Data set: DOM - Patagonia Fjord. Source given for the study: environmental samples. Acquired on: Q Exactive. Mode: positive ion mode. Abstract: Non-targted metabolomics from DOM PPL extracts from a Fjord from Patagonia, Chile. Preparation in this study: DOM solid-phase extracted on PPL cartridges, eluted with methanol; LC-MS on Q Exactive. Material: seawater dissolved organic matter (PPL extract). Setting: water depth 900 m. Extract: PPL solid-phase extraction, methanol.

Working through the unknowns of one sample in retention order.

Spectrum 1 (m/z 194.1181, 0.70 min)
194.1165 / 100.0 precursor
135.0441 / 39.9 C8H7O2+ (C3H9N lost)
108.9611 / 7.9
130.0165 / 6.4
170.9550 / 4.4
127.0391 / 4.3
176.1063 / 3.7 C11H14NO+ (H2O lost)
85.0282 / 3.6 C4H5O2+ (C7H11N lost)
88.0212 / 3.4
188.9651 / 2.7
171.0261 / 2.6
107.9595 / 2.3
99.0437 / 2.3 C5H7O2+ (C6H9N lost)
159.0650 / 2.2
107.0489 / 1.8 C7H7O+ (C4H9NO lost)
176.0913 / 1.8
97.0281 / 1.7 C5H5O2+ (C6H11N lost)
158.0811 / 1.5
Annotation: Best ion formula, uncertain: C11H16NO2+.

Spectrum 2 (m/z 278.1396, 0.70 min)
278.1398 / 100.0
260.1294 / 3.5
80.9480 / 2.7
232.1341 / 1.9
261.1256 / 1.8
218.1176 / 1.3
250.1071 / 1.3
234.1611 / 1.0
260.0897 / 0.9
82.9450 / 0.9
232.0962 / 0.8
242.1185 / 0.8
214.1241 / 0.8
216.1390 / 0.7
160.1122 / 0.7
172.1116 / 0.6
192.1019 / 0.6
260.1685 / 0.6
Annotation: Ion formula C15H20NO4+; adduct and structure open.

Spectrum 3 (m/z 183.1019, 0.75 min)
113.9638 / 100.0
125.0598 / 49.9 C7H9O2+ (C3H6O lost)
123.0805 / 46.0
165.0910 / 41.7 C10H13O2+ (H2O lost)
131.9743 / 39.5
137.0962 / 30.6 C9H13O+ (CH2O2 lost)
141.9211 / 26.6
159.9693 / 23.1
141.9587 / 20.9
95.0856 / 20.6 C7H11+ (C3H4O3 lost)
97.0649 / 19.8 C6H9O+ (C4H6O2 lost)
128.0193 / 17.9
93.0700 / 17.3 C7H9+ (C3H6O3 lost)
99.0441 / 17.3 C5H7O2+ (C5H8O lost)
183.1006 / 16.0 precursor
159.9316 / 15.9
147.0804 / 13.1 C10H11O+ (2 H2O lost)
119.0856 / 11.1 C9H11+ (CH2O2 + H2O lost)
Annotation: C10H15O3+; most likely C10H14O3 as [M+H]+. No structure assigned.

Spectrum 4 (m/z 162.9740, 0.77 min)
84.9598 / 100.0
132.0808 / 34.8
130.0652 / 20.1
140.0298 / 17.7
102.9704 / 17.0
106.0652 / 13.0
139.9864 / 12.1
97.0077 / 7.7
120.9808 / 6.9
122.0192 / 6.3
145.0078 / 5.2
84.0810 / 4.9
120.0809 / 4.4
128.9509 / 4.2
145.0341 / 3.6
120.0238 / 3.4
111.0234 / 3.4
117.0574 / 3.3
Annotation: No formula scored well. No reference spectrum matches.

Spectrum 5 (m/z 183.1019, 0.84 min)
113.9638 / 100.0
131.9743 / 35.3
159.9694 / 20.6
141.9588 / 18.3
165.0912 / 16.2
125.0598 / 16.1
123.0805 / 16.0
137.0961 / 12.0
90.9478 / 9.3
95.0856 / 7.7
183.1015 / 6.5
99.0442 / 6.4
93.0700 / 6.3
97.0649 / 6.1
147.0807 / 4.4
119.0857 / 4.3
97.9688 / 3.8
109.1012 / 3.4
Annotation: Reads as inorganic or metal-containing ion.

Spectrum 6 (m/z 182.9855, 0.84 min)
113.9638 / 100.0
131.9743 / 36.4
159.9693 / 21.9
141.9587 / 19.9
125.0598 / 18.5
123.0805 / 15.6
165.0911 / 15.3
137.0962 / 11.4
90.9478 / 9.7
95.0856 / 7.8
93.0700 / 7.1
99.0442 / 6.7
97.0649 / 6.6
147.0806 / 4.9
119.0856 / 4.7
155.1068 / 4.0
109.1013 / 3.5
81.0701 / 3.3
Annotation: Probably not a sample metabolite as such: iron adduct ion, FeC5H7N2O2+. This scan alone may not settle the call.

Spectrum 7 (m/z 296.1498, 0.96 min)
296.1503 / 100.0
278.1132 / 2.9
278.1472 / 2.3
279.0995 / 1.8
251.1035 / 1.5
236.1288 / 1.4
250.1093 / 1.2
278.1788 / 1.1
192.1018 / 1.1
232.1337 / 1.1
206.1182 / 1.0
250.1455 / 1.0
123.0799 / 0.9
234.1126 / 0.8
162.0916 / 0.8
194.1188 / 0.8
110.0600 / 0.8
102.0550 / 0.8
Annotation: Best ion formula, uncertain: C15H22NO5+. Another ion of the same compound would help confirm this.

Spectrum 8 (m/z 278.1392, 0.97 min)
278.1401 / 100.0 precursor
260.1301 / 1.8
139.0756 / 1.4 C8H11O2+ (C7H9NO2 lost)
216.1021 / 1.3 C13H14NO2+ (C2H6O2 lost)
232.0973 / 1.3 C13H14NO3+ (C2H6O lost)
218.1178 / 1.2 C13H16NO2+ (C2H4O2 lost)
232.1339 / 1.2 C14H18NO2+ (CH2O2 lost)
234.1617 / 1.1
261.1242 / 1.0
140.0793 / 0.9
260.0924 / 0.8
214.1231 / 0.8 C14H16NO+ (CH2O2 + H2O lost)
250.1070 / 0.7 C13H16NO4+ (C2H4 lost)
218.0817 / 0.6 C12H12NO3+ (C3H8O lost)
111.0438 / 0.6 C6H7O2+ (C9H13NO2 lost)
157.0762 / 0.6
190.0860 / 0.6 C11H12NO2+ (C4H8O2 lost)
152.0701 / 0.6 C8H10NO2+ (C7H10O2 lost)
Annotation: C15H20NO4+; most likely C15H19NO4 as [M+H]+. No structure assigned.

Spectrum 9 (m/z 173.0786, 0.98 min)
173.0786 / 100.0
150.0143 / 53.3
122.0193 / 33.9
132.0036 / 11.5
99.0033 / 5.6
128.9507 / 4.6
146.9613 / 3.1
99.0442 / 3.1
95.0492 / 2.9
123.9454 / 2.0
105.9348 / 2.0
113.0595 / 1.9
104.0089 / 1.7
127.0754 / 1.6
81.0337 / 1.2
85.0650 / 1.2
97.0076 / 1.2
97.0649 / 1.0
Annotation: Best ion formula, uncertain: C6H14NaO4+.

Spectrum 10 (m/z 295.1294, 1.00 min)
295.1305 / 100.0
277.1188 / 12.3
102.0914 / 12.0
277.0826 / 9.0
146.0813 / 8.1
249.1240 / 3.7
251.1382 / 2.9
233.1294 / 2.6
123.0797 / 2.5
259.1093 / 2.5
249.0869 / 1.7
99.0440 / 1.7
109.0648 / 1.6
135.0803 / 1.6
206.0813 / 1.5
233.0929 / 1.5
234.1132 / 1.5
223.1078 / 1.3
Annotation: Neutral losses: H2O to 277.1188, CO2 to 251.1382, CH2O2 to 249.1240, C2H6O to 249.0869. Low-mass fragments fit 146.0813 C6H12NO3+, 135.0803 C9H11O+, 109.0648 C7H9O+, 102.0914 C5H12NO+, 99.0440 C5H7O2+. No formula scored well. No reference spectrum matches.

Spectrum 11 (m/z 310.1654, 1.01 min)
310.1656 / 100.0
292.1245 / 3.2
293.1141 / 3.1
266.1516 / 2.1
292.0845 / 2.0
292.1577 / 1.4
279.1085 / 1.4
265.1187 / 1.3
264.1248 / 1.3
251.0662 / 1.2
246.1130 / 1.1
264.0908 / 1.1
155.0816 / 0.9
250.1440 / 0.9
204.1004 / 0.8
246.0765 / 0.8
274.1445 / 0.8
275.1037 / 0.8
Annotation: Neutral losses: 2 H2O to 274.1445, C2H4O2 to 250.1440. No formula scored well. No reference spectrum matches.

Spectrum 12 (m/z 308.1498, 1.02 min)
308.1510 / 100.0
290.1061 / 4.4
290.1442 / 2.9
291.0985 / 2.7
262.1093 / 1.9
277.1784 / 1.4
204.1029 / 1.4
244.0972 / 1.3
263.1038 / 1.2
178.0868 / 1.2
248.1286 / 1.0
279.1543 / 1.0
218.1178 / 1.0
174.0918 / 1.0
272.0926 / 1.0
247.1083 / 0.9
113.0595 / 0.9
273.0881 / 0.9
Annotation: Best ion formula, uncertain: C16H22NO5+. This spectrum alone may not be enough to confirm it.

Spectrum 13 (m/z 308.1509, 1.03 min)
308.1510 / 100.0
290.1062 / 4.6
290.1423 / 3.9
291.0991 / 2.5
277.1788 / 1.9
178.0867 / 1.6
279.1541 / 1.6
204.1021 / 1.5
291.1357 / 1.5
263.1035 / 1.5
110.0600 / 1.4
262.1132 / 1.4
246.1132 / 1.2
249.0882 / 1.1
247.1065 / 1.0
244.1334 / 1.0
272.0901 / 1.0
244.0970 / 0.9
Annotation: Low-mass fragments fit 110.0600 C6H8NO+. No formula scored well. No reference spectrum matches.

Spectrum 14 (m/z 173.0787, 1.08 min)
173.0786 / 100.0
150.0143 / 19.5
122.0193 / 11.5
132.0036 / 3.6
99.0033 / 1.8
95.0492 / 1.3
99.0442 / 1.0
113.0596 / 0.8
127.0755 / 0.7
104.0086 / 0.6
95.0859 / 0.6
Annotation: Best ion formula, uncertain: C6H14NaO4+. This scan alone may not settle the call.

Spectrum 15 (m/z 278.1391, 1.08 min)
278.1399 / 100.0 precursor
260.1292 / 3.9 C15H18NO3+ (H2O lost)
261.1257 / 1.6
232.0958 / 1.5
216.1380 / 1.4 C14H18NO+ (CH2O3 lost)
260.0963 / 1.4
218.1176 / 1.3 C13H16NO2+ (C2H4O2 lost)
232.1342 / 1.1 C14H18NO2+ (CH2O2 lost)
242.1182 / 0.9 C15H16NO2+ (2 H2O lost)
206.1173 / 0.8 C12H16NO2+ (C3H4O2 lost)
192.1017 / 0.7 C11H14NO2+ (C4H6O2 lost)
216.1026 / 0.7 C13H14NO2+ (C2H6O2 lost)
250.1080 / 0.7 C13H16NO4+ (C2H4 lost)
214.0863 / 0.7 C13H12NO2+ (C2H8O2 lost)
261.0890 / 0.7
214.1225 / 0.6 C14H16NO+ (CH2O2 + H2O lost)
150.0914 / 0.5 C9H12NO+ (C6H8O3 lost)
188.1067 / 0.5 C12H14NO+ (C3H6O3 lost)
Annotation: C15H20NO4+; most likely C15H19NO4 as [M+H]+. No structure assigned.

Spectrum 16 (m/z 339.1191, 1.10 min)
339.1191 / 100.0 precursor
321.1083 / 45.7 C15H17N2O6+ (H2O lost)
321.1460 / 18.1
293.1131 / 15.4 C14H17N2O5+ (CH2O2 lost)
303.0966 / 15.2
275.1032 / 13.8 C14H15N2O4+ (CH2O2 + H2O lost)
303.1340 / 12.3
277.1187 / 8.6 C14H17N2O4+ (CH2O3 lost)
322.0919 / 8.4 C15H16NO7+ (NH3 lost)
275.1385 / 7.5
259.1088 / 6.5
279.0977 / 5.9 C13H15N2O5+ (C2H4O2 lost)
322.1398 / 5.8
293.1506 / 5.2
232.0974 / 5.0 C13H14NO3+ (C2H5NO4 lost)
294.0986 / 4.9
321.0674 / 4.9
276.0884 / 4.8
Annotation: C15H19N2O7+; most likely C15H18N2O7 as [M+H]+. No structure assigned.

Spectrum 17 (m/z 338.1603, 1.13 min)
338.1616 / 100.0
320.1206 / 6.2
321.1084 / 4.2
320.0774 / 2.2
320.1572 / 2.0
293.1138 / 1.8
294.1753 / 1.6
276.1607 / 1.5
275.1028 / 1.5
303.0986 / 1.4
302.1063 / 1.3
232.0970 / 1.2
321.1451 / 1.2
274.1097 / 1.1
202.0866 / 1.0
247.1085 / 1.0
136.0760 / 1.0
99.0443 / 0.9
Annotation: Low-mass fragments fit 136.0760 C8H10NO+, 99.0443 C5H7O2+. Commonly read as 136.0760 (tyrosine immonium), though other structures fit. No formula scored well. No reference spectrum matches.

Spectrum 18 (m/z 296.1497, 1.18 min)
296.1501 / 100.0 precursor
278.1035 / 3.6
278.1411 / 3.0
279.0984 / 2.4
250.1053 / 2.2
278.1763 / 1.4
251.1031 / 1.4
250.1447 / 1.4 C14H20NO3+ (CH2O2 lost)
232.0972 / 1.3 C13H14NO3+ (C2H8O2 lost)
208.1333 / 1.3 C12H18NO2+ (C3H4O3 lost)
279.1339 / 1.2
178.0864 / 1.2 C10H12NO2+ (C5H10O3 lost)
232.1338 / 1.1 C14H18NO2+ (CH2O2 + H2O lost)
234.1494 / 1.1 C14H20NO2+ (CH2O3 lost)
136.0759 / 1.0 C8H10NO+ (C7H12O4 lost)
236.1292 / 1.0
206.1177 / 1.0 C12H16NO2+ (C3H6O3 lost)
260.0925 / 0.9
Annotation: Ion formula C15H22NO5+; adduct and structure open. Another ion of the same compound would help confirm this.

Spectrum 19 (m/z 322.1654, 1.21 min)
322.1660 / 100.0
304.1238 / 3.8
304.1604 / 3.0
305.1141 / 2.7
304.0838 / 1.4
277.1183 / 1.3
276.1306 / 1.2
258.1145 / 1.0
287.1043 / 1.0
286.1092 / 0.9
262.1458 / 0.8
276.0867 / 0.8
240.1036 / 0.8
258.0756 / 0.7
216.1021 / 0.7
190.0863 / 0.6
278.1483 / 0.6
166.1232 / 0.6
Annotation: Best ion formula, uncertain: C17H24NO5+. This spectrum alone may not be enough to confirm it.

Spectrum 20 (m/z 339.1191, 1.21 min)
339.1187 / 100.0 precursor
321.1084 / 51.0 C15H17N2O6+ (H2O lost)
321.1462 / 18.1
322.0949 / 16.1
293.1134 / 15.8 C14H17N2O5+ (CH2O2 lost)
303.0974 / 15.4 C15H15N2O5+ (2 H2O lost)
275.1020 / 11.0 C14H15N2O4+ (CH2O2 + H2O lost)
277.1197 / 10.2
276.0864 / 7.9 C14H14NO5+ (CH5NO2 lost)
303.1340 / 7.8
279.0982 / 6.5 C13H15N2O5+ (C2H4O2 lost)
304.0831 / 6.1
232.0972 / 5.9 C13H14NO3+ (C2H5NO4 lost)
293.1500 / 5.7
322.1376 / 5.2
124.0758 / 4.9 C7H10NO+
259.1082 / 4.9 C14H15N2O3+ (CH4O4 lost)
258.0764 / 4.4 C14H12NO4+ (CH7NO3 lost)
Annotation: C15H19N2O7+; most likely C15H18N2O7 as [M+H]+. No structure assigned.

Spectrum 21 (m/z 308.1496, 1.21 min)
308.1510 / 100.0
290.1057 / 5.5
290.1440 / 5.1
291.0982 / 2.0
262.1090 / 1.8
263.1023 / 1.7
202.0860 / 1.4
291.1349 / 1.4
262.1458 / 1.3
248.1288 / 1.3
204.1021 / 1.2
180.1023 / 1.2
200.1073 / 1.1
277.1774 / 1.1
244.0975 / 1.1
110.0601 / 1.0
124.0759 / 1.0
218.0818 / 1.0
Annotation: Best ion formula, uncertain: C16H22NO5+.

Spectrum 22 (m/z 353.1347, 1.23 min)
353.1354 / 100.0 precursor
335.1245 / 33.6 C16H19N2O6+ (H2O lost)
335.0857 / 16.0
317.1129 / 10.4 C16H17N2O5+ (2 H2O lost)
336.1133 / 10.2
307.0918 / 9.8 C14H15N2O6+ (C2H6O lost)
289.1174 / 8.5 C15H17N2O4+ (CH2O2 + H2O lost)
307.1289 / 8.4 C15H19N2O5+ (CH2O2 lost)
309.1461 / 5.4
335.1633 / 5.2
291.0971 / 5.1 C14H15N2O5+ (C2H6O2 lost)
291.1350 / 5.0
293.1145 / 4.2
289.0786 / 4.1
290.1047 / 4.0
110.0601 / 3.6 C6H8NO+
317.0764 / 3.6
159.0804 / 3.5 C11H11O+ (C5H10N2O6 lost)
Annotation: Best ion formula, uncertain: C16H21N2O7+.

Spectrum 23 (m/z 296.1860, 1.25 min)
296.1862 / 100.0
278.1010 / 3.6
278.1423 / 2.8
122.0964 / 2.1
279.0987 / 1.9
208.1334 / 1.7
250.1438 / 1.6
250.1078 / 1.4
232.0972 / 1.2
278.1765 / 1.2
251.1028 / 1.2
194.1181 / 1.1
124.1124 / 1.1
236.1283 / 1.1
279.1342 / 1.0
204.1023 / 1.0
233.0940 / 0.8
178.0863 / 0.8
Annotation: C16H26NO4+; most likely C16H25NO4 as [M+H]+. No structure assigned.

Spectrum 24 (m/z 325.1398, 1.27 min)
325.1414 / 100.0 precursor
307.1296 / 16.5 C15H19N2O5+ (H2O lost)
307.0923 / 12.7
279.0973 / 5.2 C13H15N2O5+ (C2H6O lost)
289.1180 / 4.8 C15H17N2O4+ (2 H2O lost)
279.1308 / 4.5
289.0811 / 3.4
308.1180 / 3.1
307.1676 / 2.8
261.0855 / 2.3
263.1024 / 2.3 C13H15N2O4+ (C2H6O2 lost)
218.0816 / 2.3 C12H12NO3+ (C3H9NO3 lost)
261.1234 / 2.2 C14H17N2O3+ (CH2O2 + H2O lost)
265.1194 / 2.0
290.1038 / 2.0
263.1395 / 2.0 C14H19N2O3+ (CH2O3 lost)
262.1074 / 1.9 C14H16NO4+ (CH5NO2 lost)
308.0771 / 1.8
Annotation: C15H21N2O6+; most likely C15H20N2O6 as [M+H]+. No structure assigned.

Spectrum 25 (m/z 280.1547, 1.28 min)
280.1553 / 100.0 precursor
262.1045 / 2.9
262.1456 / 2.2
216.1381 / 1.6 C14H18NO+ (CH2O2 + H2O lost)
234.1483 / 1.0 C14H20NO2+ (CH2O2 lost)
150.0267 / 1.0
194.1181 / 1.0 C11H16NO2+ (C4H6O2 lost)
149.0237 / 0.8 C8H5O3+ (C7H17NO lost)
263.1053 / 0.8
244.1342 / 0.8 C15H18NO2+ (2 H2O lost)
234.1129 / 0.8 C13H16NO3+ (C2H6O lost)
178.0863 / 0.7 C10H12NO2+ (C5H10O2 lost)
220.1336 / 0.7 C13H18NO2+ (C2H4O2 lost)
216.1028 / 0.7 C13H14NO2+ (C2H8O2 lost)
192.1024 / 0.7 C11H14NO2+ (C4H8O2 lost)
244.0970 / 0.6
262.0732 / 0.6
218.1177 / 0.6 C13H16NO2+ (C2H6O2 lost)
Annotation: Ion formula C15H22NO4+; adduct and structure open.
